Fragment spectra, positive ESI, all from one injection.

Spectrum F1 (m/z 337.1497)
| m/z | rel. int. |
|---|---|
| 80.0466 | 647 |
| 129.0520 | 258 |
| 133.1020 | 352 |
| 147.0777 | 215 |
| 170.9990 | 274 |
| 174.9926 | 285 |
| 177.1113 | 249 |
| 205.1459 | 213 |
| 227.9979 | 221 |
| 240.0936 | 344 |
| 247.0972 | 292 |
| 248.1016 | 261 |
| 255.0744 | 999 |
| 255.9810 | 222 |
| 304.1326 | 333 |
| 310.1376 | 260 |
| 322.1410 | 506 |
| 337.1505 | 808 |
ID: Neutral losses: HCN to 310.1376. RT 124 s.

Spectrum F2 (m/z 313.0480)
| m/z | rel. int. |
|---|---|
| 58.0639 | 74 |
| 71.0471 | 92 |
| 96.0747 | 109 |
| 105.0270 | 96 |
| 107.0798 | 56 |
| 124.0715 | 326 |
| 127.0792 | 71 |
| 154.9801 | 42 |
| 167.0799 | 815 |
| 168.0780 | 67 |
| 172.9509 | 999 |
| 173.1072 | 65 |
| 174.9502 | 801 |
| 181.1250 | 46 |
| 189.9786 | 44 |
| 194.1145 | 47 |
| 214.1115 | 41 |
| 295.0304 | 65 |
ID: Fragments with one fitting formula: 107.0798 C3H11N2O2+, 58.0639 C3H8N+. RT 114 s.

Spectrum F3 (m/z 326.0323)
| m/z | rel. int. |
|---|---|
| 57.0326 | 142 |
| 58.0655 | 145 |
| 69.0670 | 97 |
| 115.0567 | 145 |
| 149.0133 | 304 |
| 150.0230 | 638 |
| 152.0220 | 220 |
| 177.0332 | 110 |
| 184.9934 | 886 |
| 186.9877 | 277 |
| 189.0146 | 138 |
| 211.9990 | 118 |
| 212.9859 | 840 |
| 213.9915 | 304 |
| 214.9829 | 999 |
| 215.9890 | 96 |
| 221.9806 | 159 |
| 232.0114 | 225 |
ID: Fragments with one fitting formula: 58.0655 C3H8N+, 57.0326 C3H5O+. RT 135 s.

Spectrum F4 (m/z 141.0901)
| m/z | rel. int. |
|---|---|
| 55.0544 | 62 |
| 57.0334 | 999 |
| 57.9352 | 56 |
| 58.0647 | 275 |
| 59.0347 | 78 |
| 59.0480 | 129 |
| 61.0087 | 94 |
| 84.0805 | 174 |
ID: Fragments with one fitting formula: 84.0805 C5H10N+, 59.0480 C3H7O+, 57.0334 C3H5O+, 55.0544 C4H7+. Often a marker: 84.0805 (lysine or pipecolate immonium); isomers are possible. RT 123 s.

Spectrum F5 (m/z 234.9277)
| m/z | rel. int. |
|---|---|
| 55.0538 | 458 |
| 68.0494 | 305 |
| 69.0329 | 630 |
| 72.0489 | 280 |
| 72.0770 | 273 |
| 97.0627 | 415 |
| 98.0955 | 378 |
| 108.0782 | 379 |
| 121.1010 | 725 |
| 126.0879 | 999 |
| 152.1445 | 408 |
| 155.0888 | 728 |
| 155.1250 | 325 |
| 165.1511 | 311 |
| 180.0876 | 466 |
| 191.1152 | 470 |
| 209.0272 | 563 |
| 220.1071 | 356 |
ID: Unassigned. RT 125 s.

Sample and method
Organism or sample type: Antarctic bacteria
Acquired on: Agilent QTOF
Sample metadata: treatment: sodium nitroprusside (SNP)
Project: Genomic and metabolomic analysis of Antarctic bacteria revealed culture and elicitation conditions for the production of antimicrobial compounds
Keywords: Metabolome, Antarctic, Bacteria
